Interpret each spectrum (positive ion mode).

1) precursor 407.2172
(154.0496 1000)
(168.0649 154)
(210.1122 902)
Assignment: Tentative formulas, best first: C21H31N2O6+, score 0.69. Assuming C21H31N2O6+: fragment formulas: 210.1122 C11H16NO3+, 168.0649 C8H10NO3+, 154.0496 C7H8NO3+. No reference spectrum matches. Observed at 396 s.

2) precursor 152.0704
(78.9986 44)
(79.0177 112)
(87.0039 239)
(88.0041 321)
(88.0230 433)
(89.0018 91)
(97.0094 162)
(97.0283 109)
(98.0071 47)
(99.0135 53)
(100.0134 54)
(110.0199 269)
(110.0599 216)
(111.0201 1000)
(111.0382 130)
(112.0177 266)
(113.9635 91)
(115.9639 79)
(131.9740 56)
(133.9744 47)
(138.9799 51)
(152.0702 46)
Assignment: Likely formula C8H9NO2 ([M+H]+, ion C8H10NO2+). Much of the strong signal is not assigned to this ion. Observed at 397 s.

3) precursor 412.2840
(95.0854 41) = C7H11+
(119.0854 41) = C9H11+
(143.0854 79) = C11H11+
(170.1173 190) = C9H16NO2+
(182.1174 702) = C10H16NO2+
(183.1206 49)
(196.0966 99) = C10H14NO3+
(196.1330 79) = C11H18NO2+
(201.1635 54) = C15H21+
(213.1635 148) = C16H21+
(214.1071 1000)
(215.1104 71)
(217.1948 83) = C16H25+
(224.1643 68) = C13H22NO2+
(225.1636 105) = C17H21+
(231.1740 94) = C16H23O+
(243.1740 43) = C17H23O+
(384.2896 84) = C25H38NO2+ (CO lost)
(394.2735 291) = C26H36NO2+ (H2O lost)
(395.2767 56)
(412.2841 660) = C26H38NO3+ precursor
Assignment: Composition C26H38NO3+; not identified further. Estimated probability 0.99. Observed at 397 s.

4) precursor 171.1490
(72.0443 290) = C3H6NO+ (C6H13N lost)
(83.0854 63) = C6H11+ (C3H8N2O lost)
(84.0443 24) = C4H6NO+ (C5H13N lost)
(88.9525 33)
(89.0708 565) = C3H9N2O+ (C6H10 lost)
(100.1120 143) = C6H14N+ (C3H5NO lost)
(130.0498 43)
(142.1466 25)
(148.9768 51)
(171.1489 1000) = C9H19N2O+ precursor
Assignment: Likely formula C9H18N2O ([M+H]+, ion C9H19N2O+). Estimated probability 0.90. Observed at 398 s.

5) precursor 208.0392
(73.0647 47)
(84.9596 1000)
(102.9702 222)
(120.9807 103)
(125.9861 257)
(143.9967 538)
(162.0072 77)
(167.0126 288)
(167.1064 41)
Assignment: Probably not a sample metabolite as such: calcium adduct ion, CaC7H10N3O2+. A better scan would help confirm this. Estimated probability 0.79. Observed at 399 s.

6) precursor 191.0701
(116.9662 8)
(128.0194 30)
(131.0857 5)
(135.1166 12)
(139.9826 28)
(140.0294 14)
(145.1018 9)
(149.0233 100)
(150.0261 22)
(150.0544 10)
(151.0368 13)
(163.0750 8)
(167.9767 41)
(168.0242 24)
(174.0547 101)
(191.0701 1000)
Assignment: Ion formula probably C11H11O3+. A better scan would help confirm this. Observed at 399 s.

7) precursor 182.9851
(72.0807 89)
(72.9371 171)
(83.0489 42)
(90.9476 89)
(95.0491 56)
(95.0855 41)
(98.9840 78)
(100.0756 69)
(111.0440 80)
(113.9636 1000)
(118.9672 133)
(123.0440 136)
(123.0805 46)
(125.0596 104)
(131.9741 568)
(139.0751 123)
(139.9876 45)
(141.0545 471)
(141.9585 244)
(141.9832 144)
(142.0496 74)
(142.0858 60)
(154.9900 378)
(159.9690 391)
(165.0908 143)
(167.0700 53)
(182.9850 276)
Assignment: Probably not a sample metabolite as such: iron adduct ion, FeC5H7N2O2+. Estimated probability 0.80. Observed at 400 s.

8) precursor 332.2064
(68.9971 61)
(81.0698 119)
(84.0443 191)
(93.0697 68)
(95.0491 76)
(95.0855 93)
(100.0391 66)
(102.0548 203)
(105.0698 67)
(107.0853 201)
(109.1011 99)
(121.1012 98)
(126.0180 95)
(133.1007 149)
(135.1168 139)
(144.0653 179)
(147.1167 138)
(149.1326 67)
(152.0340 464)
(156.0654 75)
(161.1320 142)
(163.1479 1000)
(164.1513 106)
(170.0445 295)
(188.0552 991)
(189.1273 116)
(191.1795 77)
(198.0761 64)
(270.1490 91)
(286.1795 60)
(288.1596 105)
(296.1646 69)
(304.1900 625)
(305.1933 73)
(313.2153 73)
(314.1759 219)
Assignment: Low-mass fragments fit 163.1479 C12H19+, 156.0654 C7H10NO3+, 149.1326 C11H17+, 144.0653 C6H10NO3+, 135.1168 C10H15+, 126.0180 C5H4NO3+, 121.1012 C9H13+, 109.1011 C8H13+, 107.0853 C8H11+, 105.0698 C8H9+, 102.0548 C4H8NO2+, 100.0391 C4H6NO2+, 95.0855 C7H11+, 95.0491 C6H7O+, 93.0697 C7H9+, 84.0443 C4H6NO+, 81.0698 C6H9+. Commonly read as 84.0443 (glutamate or glutamine fragment), though other structures fit. No confident formula. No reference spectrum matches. Observed at 400 s.

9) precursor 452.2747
(57.0700 32) = C4H9+
(57.0798 30)
(70.0656 33) = C4H8N+
(89.0595 241)
(100.1120 51) = C6H14N+
(101.0964 37) = C6H13O+
(107.0700 49) = C4H11O3+
(145.1221 195) = C8H17O2+
(155.0703 245) = C8H11O3+
(163.1327 290) = C8H19O3+
(179.7874 35)
(182.1170 50) = C10H16NO2+
(194.1177 47) = C11H16NO2+
(217.1072 130) = C11H16NNaO2+•
(236.0887 294) = C10H15NNaO4+
(317.1930 88)
(325.6781 35)
(380.2187 60) = C22H31NNaO3+ (C4H8O lost)
(412.2864 47)
(434.2647 175) = C26H37NNaO3+ (H2O lost)
(452.2767 1000) = C26H39NNaO4+ precursor
Assignment: [M+Na]+ of C26H39NO4; a weak lead is Antibiotic PF 1052, CCC(C)C1C(=O)C(=C(O)C2C3C(C)CC(C)CC3C=CC2C2(C)OC2C)C(=O)N1C or something close to it. Estimated probability 0.55. Observed at 401 s.
Chance of each structure for C26H39NO4 [M+Na]+: Antibiotic PF 1052, CCC(C)C1C(=O)C(=C(O)C2C3C(C)CC(C)CC3C=CC2C2(C)OC2C)C(=O)N1C 0.55 | CC1=CC2CC(C)CC(C)C2C(C(=O)C2=C(O)C(C(C)C)N(C)C2=O)C1C1(C)OC1C 0.06 | C=C(C(C)O)C1C=CC2CC(C)CC(C)C2C1C(O)=C1C(=O)C(C(C)CC)N(C)C1=O 0.04 | not listed 0.35

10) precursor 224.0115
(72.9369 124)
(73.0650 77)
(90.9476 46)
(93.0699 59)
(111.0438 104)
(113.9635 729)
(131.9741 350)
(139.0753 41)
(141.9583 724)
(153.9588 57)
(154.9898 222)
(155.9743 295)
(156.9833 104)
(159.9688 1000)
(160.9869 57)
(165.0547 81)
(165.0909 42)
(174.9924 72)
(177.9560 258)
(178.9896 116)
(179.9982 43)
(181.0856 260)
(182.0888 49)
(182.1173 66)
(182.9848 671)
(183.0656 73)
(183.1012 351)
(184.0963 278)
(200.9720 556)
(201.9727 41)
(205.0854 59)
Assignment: Probably not a sample metabolite as such: iron adduct ion, FeC7H10N3O2+. Estimated probability 0.90. Observed at 402 s.

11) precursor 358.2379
(145.1010 127) = C11H13+
(147.1168 44) = C11H15+
(163.1477 113) = C12H19+
(170.1172 379) = C9H16NO2+
(171.1170 99) = C13H15+
(182.1173 90) = C10H16NO2+
(189.1274 65) = C13H17O+
(196.0963 66) = C10H14NO3+
(196.1329 99) = C11H18NO2+
(214.1070 1000)
(215.1106 79)
(272.0797 96)
(295.0959 41)
(309.1837 93) = C21H25O2+ (CH7NO lost)
(340.2263 615) = C22H30NO2+ (H2O lost)
(341.2296 102)
(358.2367 901) = C22H32NO3+ precursor
Assignment: Ion formula probably C22H32NO3+. May be an in-source fragment. Estimated probability 0.75. Observed at 403 s.

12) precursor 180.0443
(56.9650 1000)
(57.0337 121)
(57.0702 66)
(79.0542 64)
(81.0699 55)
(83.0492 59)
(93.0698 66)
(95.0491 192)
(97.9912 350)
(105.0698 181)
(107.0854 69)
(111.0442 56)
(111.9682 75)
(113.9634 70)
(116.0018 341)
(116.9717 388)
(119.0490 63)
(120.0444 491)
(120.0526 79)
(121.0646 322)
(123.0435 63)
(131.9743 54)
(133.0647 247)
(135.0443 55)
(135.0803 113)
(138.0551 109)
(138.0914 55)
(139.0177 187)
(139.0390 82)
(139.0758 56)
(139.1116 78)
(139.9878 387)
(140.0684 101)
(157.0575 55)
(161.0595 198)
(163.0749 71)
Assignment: Low-mass fragments fit 105.0698 C8H9+, 57.0702 C4H9+, 57.0337 C3H5O+. No confident formula. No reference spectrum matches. Observed at 403 s.

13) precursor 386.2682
(95.0855 66) = C7H11+
(105.0697 40) = C8H9+
(107.0853 39) = C8H11+
(119.0853 49) = C9H11+
(145.1010 51) = C11H13+
(147.1167 47) = C11H15+
(170.1172 418) = C9H16NO2+
(173.1322 280) = C13H17+
(175.1479 89) = C13H19+
(182.1171 66) = C10H16NO2+
(187.1479 89) = C14H19+
(189.1635 67) = C14H21+
(191.1791 158) = C14H23+
(196.0965 104) = C10H14NO3+
(196.1329 242) = C11H18NO2+
(199.1478 78) = C15H19+
(201.1630 50) = C15H21+
(214.1070 919)
(215.1102 63)
(311.1886 39)
(358.2744 49) = C23H36NO2+ (CO lost)
(368.2577 580) = C24H34NO2+ (H2O lost)
(369.2614 78)
(386.2682 1000) = C24H36NO3+ precursor
Assignment: Likely formula C24H35NO3 ([M+H]+, ion C24H36NO3+). Estimated probability 0.92. Observed at 403 s.

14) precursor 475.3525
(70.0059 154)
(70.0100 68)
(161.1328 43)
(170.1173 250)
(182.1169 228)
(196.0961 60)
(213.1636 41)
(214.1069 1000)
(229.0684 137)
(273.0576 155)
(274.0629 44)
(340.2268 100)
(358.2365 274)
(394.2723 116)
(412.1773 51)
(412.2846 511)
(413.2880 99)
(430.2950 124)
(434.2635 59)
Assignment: Precursor loses C2H7N to 430.2950. Low-mass fragments fit 170.1173 C9H16NO2+. Tentative formulas, best first: C28H47N2O4+, score 0.49. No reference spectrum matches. Observed at 404 s.

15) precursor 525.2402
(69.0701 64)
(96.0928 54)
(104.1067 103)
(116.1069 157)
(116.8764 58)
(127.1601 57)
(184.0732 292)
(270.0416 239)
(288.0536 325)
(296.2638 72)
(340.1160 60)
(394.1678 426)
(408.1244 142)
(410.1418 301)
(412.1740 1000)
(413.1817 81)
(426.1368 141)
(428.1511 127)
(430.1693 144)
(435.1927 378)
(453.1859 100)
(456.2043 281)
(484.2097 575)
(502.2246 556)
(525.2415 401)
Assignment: Low-mass fragments fit 116.1069 C6H14NO+, 104.1067 C5H14NO+, 69.0701 C5H9+. No confident formula. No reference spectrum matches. Observed at 404 s.

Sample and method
Acquired on: Q Exactive
Study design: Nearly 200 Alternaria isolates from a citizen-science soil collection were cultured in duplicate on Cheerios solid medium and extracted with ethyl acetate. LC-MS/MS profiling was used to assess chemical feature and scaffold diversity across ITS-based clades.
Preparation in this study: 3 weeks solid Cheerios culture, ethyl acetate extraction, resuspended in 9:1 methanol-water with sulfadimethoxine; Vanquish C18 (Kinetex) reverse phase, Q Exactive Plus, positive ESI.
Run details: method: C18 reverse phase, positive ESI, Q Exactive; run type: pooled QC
Study: Chemical and Genetic Fungal Diversity
Keywords: LCMS, ALTERNARIA
